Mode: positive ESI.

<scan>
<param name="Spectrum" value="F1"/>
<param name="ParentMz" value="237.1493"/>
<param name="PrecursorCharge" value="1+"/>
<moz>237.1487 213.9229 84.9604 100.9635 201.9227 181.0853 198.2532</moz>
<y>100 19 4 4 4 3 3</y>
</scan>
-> Reads as inorganic or metal-containing ion. This scan alone may not settle the call. Estimated probability 0.78. tR 2.0 min.

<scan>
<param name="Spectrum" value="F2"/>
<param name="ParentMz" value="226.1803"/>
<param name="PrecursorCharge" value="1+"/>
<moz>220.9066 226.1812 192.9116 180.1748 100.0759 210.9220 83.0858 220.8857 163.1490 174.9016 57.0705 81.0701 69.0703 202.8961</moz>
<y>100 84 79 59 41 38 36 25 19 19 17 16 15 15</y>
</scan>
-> The ion is C13H24NO2+. This scan alone may not settle the call. Estimated probability 0.98. tR 2.2 min.
Candidates, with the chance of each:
- 13-amino-13-oxotridecanoic acid, NC(=O)CCCCCCCCCCCC(=O)O as [M+H-H2O]+ (in silico), p=0.08
- azacyclotetradecane-2,14-dione, O=C1CCCCCCCCCCCC(=O)N1 as [M+H]+, p=0.03
- 12-(methylamino)-12-oxododecanoic acid, CNC(=O)CCCCCCCCCCC(=O)O as [M+H-H2O]+, p=0.03
- none of these, p=0.86

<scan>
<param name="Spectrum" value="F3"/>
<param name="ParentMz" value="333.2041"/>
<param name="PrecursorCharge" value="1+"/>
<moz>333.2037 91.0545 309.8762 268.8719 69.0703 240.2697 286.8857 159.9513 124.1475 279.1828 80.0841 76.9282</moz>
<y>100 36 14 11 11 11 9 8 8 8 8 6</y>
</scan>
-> No annotation. tR 2.3 min.

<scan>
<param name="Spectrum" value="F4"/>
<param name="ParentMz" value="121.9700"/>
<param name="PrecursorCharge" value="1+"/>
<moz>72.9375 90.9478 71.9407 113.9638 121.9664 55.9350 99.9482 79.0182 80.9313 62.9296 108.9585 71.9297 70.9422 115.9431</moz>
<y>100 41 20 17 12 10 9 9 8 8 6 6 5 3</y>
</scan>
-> Reads as inorganic or metal-containing ion. Estimated probability 0.80. tR 2.4 min.

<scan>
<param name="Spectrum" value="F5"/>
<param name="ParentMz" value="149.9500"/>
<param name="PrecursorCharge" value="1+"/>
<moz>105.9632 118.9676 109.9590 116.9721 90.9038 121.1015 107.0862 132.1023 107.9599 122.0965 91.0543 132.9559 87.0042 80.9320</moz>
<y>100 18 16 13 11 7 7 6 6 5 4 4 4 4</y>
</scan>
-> Reads as inorganic or metal-containing ion. Estimated probability 0.80. tR 2.4 min.

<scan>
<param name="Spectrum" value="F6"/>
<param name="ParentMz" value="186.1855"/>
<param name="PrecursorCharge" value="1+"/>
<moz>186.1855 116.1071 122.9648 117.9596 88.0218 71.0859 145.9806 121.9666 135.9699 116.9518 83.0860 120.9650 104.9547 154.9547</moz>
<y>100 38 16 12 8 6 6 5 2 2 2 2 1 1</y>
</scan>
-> Ion formula probably C11H24NO+. tR 2.5 min.

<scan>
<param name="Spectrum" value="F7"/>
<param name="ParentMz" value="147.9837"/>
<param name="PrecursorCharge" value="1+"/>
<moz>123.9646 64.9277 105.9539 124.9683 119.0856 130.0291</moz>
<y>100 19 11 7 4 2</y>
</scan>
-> Reads as inorganic or metal-containing ion. Estimated probability 0.80. tR 2.5 min.

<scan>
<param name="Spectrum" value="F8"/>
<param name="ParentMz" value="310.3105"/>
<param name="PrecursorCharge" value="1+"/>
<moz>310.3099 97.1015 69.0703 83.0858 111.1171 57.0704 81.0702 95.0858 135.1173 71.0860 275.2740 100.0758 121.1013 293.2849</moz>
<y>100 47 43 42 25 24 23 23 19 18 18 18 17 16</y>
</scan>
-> A weak lead: FA 20:1 amide, C20H39NO, [M+H]+. Estimated probability 0.50. tR 2.6 min.

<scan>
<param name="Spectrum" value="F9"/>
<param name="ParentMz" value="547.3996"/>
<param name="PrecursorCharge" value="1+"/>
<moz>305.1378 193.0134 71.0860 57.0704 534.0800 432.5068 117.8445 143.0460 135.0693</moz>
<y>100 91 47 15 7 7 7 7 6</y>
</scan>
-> Ion C33H55O6+, likely [M+H]+ of C33H54O6; structure open. Estimated probability 0.99. tR 3.8 min.
Candidates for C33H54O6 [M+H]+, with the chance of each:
- Tris(2-ethylhexyl)trimellitate, CCCCC(CC)COC(=O)c1ccc(C(=O)OCC(CC)CCCC)c(C(=O)OCC(CC)CCCC)c1, p=0.30
- tris(6-methylheptyl) benzene-1,2,4-tricarboxylate, CC(C)CCCCCOC(=O)c1ccc(C(=O)OCCCCCC(C)C)c(C(=O)OCCCCCC(C)C)c1, p=0.12
- trioctyl benzene-1,2,4-tricarboxylate, CCCCCCCCOC(=O)c1ccc(C(=O)OCCCCCCCC)c(C(=O)OCCCCCCCC)c1, p=0.11
- tris(2-ethylhexyl) benzene-1,2,3-tricarboxylate, CCCCC(CC)COC(=O)c1cccc(C(=O)OCC(CC)CCCC)c1C(=O)OCC(CC)CCCC, p=0.04
- tris(6-methylheptyl) benzene-1,2,3-tricarboxylate, CC(C)CCCCCOC(=O)c1cccc(C(=O)OCCCCCC(C)C)c1C(=O)OCCCCCC(C)C, p=0.04
- none of these, p=0.39

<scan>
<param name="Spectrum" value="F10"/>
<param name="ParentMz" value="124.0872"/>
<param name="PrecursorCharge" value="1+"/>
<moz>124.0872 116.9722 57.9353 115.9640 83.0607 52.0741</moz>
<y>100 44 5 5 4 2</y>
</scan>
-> Ion C6H10N3+, likely [M+H]+ of C6H9N3; structure open. tR 4.1 min.

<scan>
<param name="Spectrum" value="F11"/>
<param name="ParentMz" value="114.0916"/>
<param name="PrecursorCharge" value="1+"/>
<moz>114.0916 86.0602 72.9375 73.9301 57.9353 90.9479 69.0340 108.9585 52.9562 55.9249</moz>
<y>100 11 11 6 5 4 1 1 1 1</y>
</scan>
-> Fragments: 86.0602 C4H8NO+, 69.0340 C4H5O+. Ion C6H12NO+, likely [M+H]+ of C6H11NO; structure open. tR 4.1 min.

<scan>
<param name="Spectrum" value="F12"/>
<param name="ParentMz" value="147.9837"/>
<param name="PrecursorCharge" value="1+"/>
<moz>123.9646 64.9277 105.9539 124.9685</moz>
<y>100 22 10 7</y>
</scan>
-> Reads as inorganic or metal-containing ion. Estimated probability 0.80. tR 5.1 min.

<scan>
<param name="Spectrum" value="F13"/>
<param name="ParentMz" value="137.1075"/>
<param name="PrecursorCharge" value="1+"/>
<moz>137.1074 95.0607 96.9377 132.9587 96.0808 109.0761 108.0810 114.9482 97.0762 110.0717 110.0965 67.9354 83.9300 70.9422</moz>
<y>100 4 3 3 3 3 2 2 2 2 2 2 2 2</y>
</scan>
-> The ion is C8H13N2+. This scan alone may not settle the call. tR 5.8 min.

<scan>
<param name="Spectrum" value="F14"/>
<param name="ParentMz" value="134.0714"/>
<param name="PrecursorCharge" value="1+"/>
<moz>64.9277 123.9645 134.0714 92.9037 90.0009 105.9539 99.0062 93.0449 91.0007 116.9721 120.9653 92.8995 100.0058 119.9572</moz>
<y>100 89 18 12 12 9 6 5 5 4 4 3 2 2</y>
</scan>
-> The ion is C7H8N3+. Some main peaks are unassigned, so the spectrum may be mixed. tR 5.9 min.

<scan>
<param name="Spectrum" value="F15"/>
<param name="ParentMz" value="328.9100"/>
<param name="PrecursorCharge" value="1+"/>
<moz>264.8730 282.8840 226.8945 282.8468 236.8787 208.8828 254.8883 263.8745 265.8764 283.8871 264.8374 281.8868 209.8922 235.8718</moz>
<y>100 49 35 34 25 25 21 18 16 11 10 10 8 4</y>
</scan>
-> Reads as inorganic or metal-containing ion. Estimated probability 0.80. tR 6.0 min.

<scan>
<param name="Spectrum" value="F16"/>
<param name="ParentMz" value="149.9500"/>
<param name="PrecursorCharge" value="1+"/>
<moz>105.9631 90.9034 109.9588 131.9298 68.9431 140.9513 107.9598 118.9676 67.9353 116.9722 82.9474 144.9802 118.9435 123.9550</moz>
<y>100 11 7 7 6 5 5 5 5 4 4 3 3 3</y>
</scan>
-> Reads as inorganic or metal-containing ion. Estimated probability 0.80. tR 6.0 min.

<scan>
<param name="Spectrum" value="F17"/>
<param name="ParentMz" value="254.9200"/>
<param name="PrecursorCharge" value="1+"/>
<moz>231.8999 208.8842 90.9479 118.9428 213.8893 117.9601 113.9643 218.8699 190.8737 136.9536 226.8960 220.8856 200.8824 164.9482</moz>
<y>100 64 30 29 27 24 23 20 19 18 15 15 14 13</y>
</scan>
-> Reads as inorganic or metal-containing ion. Estimated probability 0.80. tR 6.0 min.

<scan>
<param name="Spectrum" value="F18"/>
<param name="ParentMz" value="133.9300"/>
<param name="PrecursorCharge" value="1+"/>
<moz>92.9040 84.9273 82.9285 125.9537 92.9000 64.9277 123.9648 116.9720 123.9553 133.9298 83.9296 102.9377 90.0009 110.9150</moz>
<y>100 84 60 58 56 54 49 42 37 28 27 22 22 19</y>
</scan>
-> Reads as inorganic or metal-containing ion. Estimated probability 0.80. tR 6.0 min.

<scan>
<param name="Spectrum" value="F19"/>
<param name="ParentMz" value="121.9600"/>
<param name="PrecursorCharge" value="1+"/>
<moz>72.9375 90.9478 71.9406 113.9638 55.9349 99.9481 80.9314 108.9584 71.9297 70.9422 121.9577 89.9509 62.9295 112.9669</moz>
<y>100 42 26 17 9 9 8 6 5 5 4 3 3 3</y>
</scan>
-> Reads as inorganic or metal-containing ion. Estimated probability 0.80. tR 6.0 min.

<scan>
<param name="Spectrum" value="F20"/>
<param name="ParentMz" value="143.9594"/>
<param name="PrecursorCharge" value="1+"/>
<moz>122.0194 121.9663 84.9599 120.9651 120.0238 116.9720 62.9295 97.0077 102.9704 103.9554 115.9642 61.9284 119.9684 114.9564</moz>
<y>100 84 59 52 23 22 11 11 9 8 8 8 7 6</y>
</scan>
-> Reads as inorganic or metal-containing ion. Estimated probability 0.80. tR 10.1 min.

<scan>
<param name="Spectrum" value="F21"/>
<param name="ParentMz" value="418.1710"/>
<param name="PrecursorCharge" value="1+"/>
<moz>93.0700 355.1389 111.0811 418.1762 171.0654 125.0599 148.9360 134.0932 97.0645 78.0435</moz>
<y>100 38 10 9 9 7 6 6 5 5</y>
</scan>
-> Ion C18H28NO10+, likely [M+NH4]+ of C18H24O10; structure open. This ion alone may not settle the call. Estimated probability 0.86. tR 10.3 min.

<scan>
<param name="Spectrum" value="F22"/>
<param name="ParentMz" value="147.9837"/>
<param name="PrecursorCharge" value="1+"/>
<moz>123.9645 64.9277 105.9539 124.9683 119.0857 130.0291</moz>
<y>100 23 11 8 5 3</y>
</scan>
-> Reads as inorganic or metal-containing ion. Estimated probability 0.80. tR 10.5 min.

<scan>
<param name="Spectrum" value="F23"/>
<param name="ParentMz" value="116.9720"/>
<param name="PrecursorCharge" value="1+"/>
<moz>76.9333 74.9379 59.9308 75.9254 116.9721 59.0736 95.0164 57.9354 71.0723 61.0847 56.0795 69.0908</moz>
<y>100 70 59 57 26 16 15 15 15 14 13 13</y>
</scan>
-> Reads as inorganic or metal-containing ion. Estimated probability 0.80. tR 10.7 min.

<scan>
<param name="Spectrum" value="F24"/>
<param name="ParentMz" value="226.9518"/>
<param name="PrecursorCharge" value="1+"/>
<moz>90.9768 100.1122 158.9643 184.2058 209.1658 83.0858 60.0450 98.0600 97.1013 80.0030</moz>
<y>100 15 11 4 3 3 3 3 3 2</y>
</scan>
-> Probably not a sample metabolite as such: salt cluster ion, C3H3O6Na4+. Estimated probability 0.97. tR 13.7 min.

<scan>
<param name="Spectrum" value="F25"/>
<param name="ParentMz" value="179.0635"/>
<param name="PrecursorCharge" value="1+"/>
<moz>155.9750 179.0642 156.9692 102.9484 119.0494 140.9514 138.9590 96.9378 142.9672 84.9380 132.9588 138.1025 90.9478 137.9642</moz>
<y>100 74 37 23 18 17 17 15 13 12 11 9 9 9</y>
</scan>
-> Reads as inorganic or metal-containing ion. Estimated probability 0.80. tR 13.8 min.

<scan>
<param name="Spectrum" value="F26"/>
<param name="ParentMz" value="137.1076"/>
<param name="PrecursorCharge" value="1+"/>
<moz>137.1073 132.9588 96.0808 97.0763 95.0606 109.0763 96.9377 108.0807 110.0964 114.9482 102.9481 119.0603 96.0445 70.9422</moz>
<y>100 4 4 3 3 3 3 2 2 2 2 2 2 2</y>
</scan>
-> The ion is C8H13N2+. This scan alone may not settle the call. tR 13.8 min.

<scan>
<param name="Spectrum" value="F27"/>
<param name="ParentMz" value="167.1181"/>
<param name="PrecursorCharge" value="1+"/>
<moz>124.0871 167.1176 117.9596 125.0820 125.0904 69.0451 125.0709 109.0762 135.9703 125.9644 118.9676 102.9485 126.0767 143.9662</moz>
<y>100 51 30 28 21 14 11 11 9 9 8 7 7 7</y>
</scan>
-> Ion formula probably C9H15N2O+. This spectrum alone may not be enough to confirm it. tR 13.8 min.

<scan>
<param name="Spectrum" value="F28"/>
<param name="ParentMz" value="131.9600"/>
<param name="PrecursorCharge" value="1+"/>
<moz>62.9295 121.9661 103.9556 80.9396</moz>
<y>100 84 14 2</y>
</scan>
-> Reads as inorganic or metal-containing ion. Estimated probability 0.80. tR 13.8 min.

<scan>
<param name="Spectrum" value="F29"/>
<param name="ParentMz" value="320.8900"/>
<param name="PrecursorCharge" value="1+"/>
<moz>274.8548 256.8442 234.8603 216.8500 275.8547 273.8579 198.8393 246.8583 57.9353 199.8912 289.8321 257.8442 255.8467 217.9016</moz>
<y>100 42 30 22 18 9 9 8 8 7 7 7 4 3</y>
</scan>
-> Reads as inorganic or metal-containing ion. Estimated probability 0.80. tR 14.0 min.

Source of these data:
Instrument: Q Exactive
This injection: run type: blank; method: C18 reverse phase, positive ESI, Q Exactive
Dataset: ABX 3D Mouse Plates 17-21
Repository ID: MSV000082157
